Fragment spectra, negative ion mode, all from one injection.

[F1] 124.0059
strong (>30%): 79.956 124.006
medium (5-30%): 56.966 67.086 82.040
Reads as inorganic or metal-containing ion. (p = 0.65) The spectrum may be mixed. RT = 24.6 min Energy setting: 35.

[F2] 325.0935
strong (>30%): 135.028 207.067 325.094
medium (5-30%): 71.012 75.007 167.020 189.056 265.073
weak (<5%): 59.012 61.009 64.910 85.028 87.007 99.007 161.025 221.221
Formula candidates: C16H13N4O4-, score 0.61. The first would be C16H14N4O4 as [M-H]-. If C16H13N4O4-: fragments: 265.073 C14H9N4O2-, 189.056 C11H9O3-, 167.020 C5H3N4O3-, 161.025 C9H5O3-. RT = 6.5 min Energy setting: 35.

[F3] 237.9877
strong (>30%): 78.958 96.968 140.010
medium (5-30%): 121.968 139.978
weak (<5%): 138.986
Reads as inorganic or metal-containing ion. (p = 0.80). RT = 9.1 min Energy setting: 35.

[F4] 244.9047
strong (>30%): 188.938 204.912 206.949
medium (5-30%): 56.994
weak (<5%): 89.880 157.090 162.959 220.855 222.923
Reads as inorganic or metal-containing ion. (p = 0.80). RT = 15.6 min Energy setting: 35.

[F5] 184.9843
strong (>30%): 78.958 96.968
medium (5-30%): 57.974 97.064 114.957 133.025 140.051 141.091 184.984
Composition C3H6O7P-; not identified further. This scan alone may not settle the call. The spectrum may be mixed. RT = 9.6 min Energy setting: 35.

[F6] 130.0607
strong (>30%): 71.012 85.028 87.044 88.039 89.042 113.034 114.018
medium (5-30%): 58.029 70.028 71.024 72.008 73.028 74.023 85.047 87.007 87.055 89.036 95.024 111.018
Neutral losses: NH3 to 113.034, H2O + NH3 to 95.024, HNCO to 87.055. RT = 7.2 min Energy setting: 35.

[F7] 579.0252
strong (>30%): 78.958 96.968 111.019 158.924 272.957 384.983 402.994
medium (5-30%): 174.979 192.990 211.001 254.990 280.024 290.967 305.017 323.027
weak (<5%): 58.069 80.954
[M-H]- of C15H22N2O18P2; probably Uridine 5'-diphosphoglucuronic acid, O=C(O)C1OC(OP(=O)(O)OP(=O)(O)OCC2OC(n3ccc(=O)[nH]c3=O)C(O)C2O)C(O)C(O)C1O or a near isomer. RT = 11.7 min Energy setting: 35.

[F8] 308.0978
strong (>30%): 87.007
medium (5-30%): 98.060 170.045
Tentative composition C11H18NO9-. Another ion of the same compound would help confirm this. RT = 6.7 min Energy setting: 35.

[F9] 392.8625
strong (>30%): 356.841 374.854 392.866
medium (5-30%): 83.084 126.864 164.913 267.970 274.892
Neutral losses: H2O to 374.854, 2 H2O to 356.841. RT = 19.9 min Energy setting: 35.

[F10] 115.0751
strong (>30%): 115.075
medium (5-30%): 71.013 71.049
Tentative composition C6H11O2-. RT = 24.7 min Energy setting: 35.

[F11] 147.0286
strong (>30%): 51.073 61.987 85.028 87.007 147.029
Tentative composition C5H7O5-. The spectrum may be mixed. RT = 20.2 min Energy setting: 35.

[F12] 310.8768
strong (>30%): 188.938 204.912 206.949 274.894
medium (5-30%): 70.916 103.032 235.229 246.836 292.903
Reads as inorganic or metal-containing ion. (p = 0.80). RT = 18.2 min Energy setting: 35.

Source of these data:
Species: Mus musculus
Acquired on: Thermo Q Exactive Orbitrap
Sample: genotype: wild type; method: HILIC, polarity switching, 13C-glucose tracing; material: placenta; chromatography: HILIC; SeQuant ZIC-HILIC (150 x 2.1mm,5um)
Project: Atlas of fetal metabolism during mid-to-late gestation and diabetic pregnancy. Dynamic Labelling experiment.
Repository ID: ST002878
